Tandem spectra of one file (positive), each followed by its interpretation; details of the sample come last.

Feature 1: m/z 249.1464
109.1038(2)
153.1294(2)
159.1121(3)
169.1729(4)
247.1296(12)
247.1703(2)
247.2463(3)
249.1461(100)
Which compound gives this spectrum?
Tentative composition C13H22NaO3+. This scan alone may not settle the call. RT 3.0 min.

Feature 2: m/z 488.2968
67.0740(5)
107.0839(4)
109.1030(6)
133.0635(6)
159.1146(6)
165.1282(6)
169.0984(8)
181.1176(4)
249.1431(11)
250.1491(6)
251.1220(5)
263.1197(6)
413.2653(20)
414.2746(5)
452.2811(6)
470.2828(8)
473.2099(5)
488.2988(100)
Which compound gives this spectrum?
[M+Na]+ of C26H43NO6; a weak lead is glycocholic acid, CC(CCC(=O)NCC(=O)O)C1CCC2C3C(O)CC4CC(O)CCC4(C)C3CC(O)C12C or something close to it. RT 3.0 min.

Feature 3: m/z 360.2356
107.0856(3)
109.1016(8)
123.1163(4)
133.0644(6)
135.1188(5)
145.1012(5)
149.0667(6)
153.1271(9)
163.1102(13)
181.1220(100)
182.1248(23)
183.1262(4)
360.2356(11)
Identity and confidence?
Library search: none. Formula: undetermined. Small ions: 145.1012 C11H13+, 109.1016 C8H13+. RT 3.3 min.

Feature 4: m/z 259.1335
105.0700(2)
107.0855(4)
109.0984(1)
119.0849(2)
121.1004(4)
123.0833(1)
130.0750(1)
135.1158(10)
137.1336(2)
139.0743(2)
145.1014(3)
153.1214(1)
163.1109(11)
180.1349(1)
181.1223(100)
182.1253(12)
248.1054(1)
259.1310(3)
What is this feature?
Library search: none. Tentative formulas, best first: C16H19O3+ 0.88. If C16H19O3+: assigned ions: 163.1109 C11H15O+, 135.1158 C10H15+, 121.1004 C9H13+. RT 3.3 min.

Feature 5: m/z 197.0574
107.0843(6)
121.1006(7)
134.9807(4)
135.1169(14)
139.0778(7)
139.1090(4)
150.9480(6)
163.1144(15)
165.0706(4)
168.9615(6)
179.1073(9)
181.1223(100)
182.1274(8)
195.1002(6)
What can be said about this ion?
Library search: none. Formula: undetermined. RT 3.4 min.

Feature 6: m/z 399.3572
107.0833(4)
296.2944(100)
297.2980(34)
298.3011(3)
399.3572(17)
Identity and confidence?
Likely pendecamaine, CCCCCCCCCCCCCCCC(=O)NCCC[N+](C)(C)CC(=O)[O-] or a close isomer (C23H46N2O3, [M+H]+). Class: Carboxylic acids and derivatives. (p = 0.80). RT 5.0 min.
Peak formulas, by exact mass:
- 399.3572 C23H47N2O3+ (precursor)
- 296.2944 C19H38NO+
Chance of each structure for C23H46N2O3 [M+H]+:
- pendecamaine, CCCCCCCCCCCCCCCC(=O)NCCC[N+](C)(C)CC(=O)[O-] (0.80)
- none of these (0.20)

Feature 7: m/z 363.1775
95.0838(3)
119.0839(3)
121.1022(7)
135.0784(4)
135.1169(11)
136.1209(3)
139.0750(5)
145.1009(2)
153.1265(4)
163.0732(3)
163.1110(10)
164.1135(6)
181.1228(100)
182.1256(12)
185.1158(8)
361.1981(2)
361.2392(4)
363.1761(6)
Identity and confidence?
Tentative composition C20H27O6+. (p = 0.78). RT 3.3 min.
Peak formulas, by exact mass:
- 363.1761 C20H27O6+ (precursor)
- 181.1228 C11H17O2+
- 163.1110 C11H15O+
- 153.1265 C10H17O+
- 139.0750 C8H11O2+
- 135.1169 C10H15+

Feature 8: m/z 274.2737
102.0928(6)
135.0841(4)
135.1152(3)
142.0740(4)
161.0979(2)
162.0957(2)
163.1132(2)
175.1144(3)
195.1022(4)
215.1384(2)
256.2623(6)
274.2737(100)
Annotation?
Ion formula C16H36NO2+; adduct and structure open. RT 3.3 min.

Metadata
Species: Cyanobacteria
Instrument: maXis
Project: Cyanobacteria Plate 32 33 34
